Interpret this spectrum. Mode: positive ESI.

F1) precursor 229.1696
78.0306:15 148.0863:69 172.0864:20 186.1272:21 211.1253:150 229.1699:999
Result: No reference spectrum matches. No formula scored well. Eluted at 11.8 min.

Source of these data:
Mass spectrometer: Q Exactive
Sample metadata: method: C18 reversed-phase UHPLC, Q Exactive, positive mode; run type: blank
Data set: SEED - Rat Cecum
Keywords: SEED, CMI, rat, cecum
MassIVE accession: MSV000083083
